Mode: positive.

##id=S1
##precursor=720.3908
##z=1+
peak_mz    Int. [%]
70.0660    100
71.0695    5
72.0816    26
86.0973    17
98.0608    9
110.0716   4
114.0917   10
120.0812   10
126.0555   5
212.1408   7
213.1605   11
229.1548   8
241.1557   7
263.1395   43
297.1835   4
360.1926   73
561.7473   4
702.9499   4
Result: Tentative composition C32H55N7NaO10+. The call may need more than this one scan. Elutes at 6.4 min.
Annotated peaks: 70.0660 C4H8N+; 72.0816 C4H10N+; 86.0973 C5H12N+; 98.0608 C5H8NO+; 110.0716 C5H8N3+; 114.0917 C6H12NO+; 120.0812 C8H10N+; 126.0555 C6H8NO2+; 213.1605 C11H21N2O2+; 229.1548 C11H21N2O3+; 241.1557 C12H21N2O3+; 263.1395 C14H19N2O3+

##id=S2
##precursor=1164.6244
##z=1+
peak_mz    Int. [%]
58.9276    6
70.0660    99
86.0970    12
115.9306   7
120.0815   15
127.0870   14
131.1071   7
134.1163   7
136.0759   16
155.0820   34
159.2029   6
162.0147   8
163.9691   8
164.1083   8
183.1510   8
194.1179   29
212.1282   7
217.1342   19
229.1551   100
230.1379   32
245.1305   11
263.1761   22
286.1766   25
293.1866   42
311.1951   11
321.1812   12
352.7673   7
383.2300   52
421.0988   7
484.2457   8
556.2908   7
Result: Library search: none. Formula: undetermined. Small ions: 155.0820 C7H11N2O2+, 136.0759 C8H10NO+, 131.1071 C7H15O2+, 127.0870 C6H11N2O+, 120.0815 C8H10N+, 86.0970 C5H12N+. Possible markers: 136.0759 (tyrosine immonium), 120.0815 (phenylalanine immonium). Elutes at 6.5 min.

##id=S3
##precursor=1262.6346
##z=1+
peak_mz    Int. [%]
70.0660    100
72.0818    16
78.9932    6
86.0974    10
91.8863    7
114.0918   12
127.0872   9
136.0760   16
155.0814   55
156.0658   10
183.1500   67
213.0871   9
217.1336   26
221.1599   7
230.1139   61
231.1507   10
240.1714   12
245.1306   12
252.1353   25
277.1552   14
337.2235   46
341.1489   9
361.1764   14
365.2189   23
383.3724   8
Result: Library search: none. Formula: undetermined. Small ions: 156.0658 C7H10NO3+, 136.0760 C8H10NO+, 127.0872 C6H11N2O+, 114.0918 C6H12NO+. Possible markers: 136.0760 (tyrosine immonium). Elutes at 6.6 min.

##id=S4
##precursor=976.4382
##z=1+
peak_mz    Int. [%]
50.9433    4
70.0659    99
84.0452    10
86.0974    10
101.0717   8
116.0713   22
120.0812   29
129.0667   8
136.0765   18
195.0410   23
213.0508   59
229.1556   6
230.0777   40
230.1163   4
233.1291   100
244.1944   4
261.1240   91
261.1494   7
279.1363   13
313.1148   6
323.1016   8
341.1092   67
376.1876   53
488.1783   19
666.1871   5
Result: Tentative composition C47H62N9O14+. Elutes at 6.7 min.
Annotated peaks: 70.0659 C4H8N+; 84.0452 C4H6NO+; 86.0974 C5H12N+; 101.0717 C4H9N2O+; 116.0713 C5H10NO2+; 120.0812 C8H10N+; 129.0667 C5H9N2O2+; 136.0765 C8H10NO+; 213.0508 C8H9N2O5+; 229.1556 C11H21N2O3+; 230.0777 C8H12N3O5+; 230.1163 C10H12N7+; 233.1291 C13H17N2O2+; 261.1240 C14H17N2O3+; 261.1494 C16H21O3+; 279.1363 C15H15N6+; 323.1016 C14H11N8O2+; 376.1876 C19H26N3O5+

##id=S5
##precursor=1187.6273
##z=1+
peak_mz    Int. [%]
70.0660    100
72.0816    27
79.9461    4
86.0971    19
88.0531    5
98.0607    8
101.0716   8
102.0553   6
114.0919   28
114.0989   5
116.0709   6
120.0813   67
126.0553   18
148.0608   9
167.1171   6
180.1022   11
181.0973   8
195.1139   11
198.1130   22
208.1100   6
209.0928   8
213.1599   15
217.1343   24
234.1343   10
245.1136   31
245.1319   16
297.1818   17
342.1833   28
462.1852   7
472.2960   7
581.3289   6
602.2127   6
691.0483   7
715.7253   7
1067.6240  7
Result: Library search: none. Formula: undetermined. Small ions: 148.0608 C5H10NO4+, 126.0553 C6H8NO2+, 120.0813 C8H10N+, 116.0709 C5H10NO2+, 114.0919 C6H12NO+, 102.0553 C4H8NO2+, 101.0716 C4H9N2O+, 98.0607 C5H8NO+, 86.0971 C5H12N+. Possible markers: 120.0813 (phenylalanine immonium), 86.0971 (leucine or isoleucine immonium). Elutes at 7.2 min.

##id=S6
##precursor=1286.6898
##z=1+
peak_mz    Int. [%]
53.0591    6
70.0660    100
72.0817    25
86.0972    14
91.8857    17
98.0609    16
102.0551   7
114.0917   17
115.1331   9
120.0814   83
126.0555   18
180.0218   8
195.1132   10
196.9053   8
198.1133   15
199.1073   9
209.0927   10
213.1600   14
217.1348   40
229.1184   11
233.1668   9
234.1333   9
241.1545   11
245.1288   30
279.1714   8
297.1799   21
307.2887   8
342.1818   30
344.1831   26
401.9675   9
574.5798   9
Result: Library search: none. Formula: undetermined. Small ions: 126.0555 C6H8NO2+, 120.0814 C8H10N+, 114.0917 C6H12NO+, 102.0551 C4H8NO2+, 98.0609 C5H8NO+, 86.0972 C5H12N+. Possible markers: 120.0814 (phenylalanine immonium). Elutes at 7.6 min.

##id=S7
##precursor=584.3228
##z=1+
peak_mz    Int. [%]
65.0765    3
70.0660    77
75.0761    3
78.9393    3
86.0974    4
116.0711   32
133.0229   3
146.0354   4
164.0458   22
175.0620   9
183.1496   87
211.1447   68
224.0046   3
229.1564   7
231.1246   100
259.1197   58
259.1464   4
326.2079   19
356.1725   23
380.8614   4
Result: Tentative composition C29H42N7O6+. Elutes at 7.8 min.
Annotated peaks: 70.0660 C4H8N+; 86.0974 C5H12N+; 116.0711 C5H10NO2+; 164.0458 C7H6N3O2+; 175.0620 C8H7N4O+; 183.1496 C10H19N2O+; 211.1447 C11H19N2O2+; 231.1246 C12H15N4O+; 259.1197 C13H15N4O2+; 326.2079 C16H28N3O4+; 356.1725 C18H22N5O3+

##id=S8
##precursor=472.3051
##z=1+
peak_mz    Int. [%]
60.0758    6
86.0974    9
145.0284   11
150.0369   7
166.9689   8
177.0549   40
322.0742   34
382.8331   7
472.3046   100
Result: Ion formula C26H43NNaO5+; adduct and structure open. This ion alone may not settle the call. Elutes at 8.7 min.

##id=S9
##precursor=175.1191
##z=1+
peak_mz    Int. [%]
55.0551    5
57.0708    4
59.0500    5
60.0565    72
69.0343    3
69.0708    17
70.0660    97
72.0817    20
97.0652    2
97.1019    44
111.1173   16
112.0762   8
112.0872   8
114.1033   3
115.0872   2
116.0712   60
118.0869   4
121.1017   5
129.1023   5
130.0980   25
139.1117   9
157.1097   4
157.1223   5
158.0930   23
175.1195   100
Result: Likely Arginine, NC(N)=NCCCC(N)C(=O)O or a close isomer (C6H14N4O2, [M+H]+). Elutes at 10.2 min.
Structure candidates for C6H14N4O2 [M+H]+, most likely first: 0.32 Arginine, NC(N)=NCCCC(N)C(=O)O; 0.68 none of these
Annotated peaks: 55.0551 C4H7+ (C2H8N4O2 lost); 57.0708 C4H9+ (C2H6N4O2 lost); 59.0500 C3H7O+ (C3H8N4O lost); 70.0660 C4H8N+ (C2H7N3O2 lost); 72.0817 C4H10N+ (C2H5N3O2 lost); 112.0872 C5H10N3+ (CH5NO2 lost); 116.0712 C5H10NO2+ (CH5N3 lost); 130.0980 C5H12N3O+ (CH3NO lost); 157.1097 C6H13N4O+ (H2O lost); 158.0930 C6H12N3O2+ (NH3 lost); 175.1195 precursor

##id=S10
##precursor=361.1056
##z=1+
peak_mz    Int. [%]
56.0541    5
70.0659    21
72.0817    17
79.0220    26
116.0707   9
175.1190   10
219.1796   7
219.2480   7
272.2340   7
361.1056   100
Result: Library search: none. Formula: undetermined. Small ions: 116.0707 C5H10NO2+, 70.0659 C4H8N+. Possible markers: 70.0659 (proline immonium). Elutes at 10.3 min.

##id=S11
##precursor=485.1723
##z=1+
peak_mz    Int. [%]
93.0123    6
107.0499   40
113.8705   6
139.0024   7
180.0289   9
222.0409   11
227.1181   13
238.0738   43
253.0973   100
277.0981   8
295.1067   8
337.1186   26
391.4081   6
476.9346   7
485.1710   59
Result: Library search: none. Candidate ion formulas, none certain: C28H25N2O6+, score 0.40. Small ions: 107.0499 C7H7O+. Elutes at 10.5 min.

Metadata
MS platform: Q Exactive
Study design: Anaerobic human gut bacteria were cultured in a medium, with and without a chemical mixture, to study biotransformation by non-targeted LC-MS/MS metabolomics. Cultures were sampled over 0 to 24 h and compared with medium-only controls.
Sample metadata: extract: methanol-water 1:1; run type: medium control; time: 18 h; treatment: chemical mixture added; method: C18 reverse phase, positive ESI, Q Exactive
Title: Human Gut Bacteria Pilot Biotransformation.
Tags: biotransformation, hamburger
Accession: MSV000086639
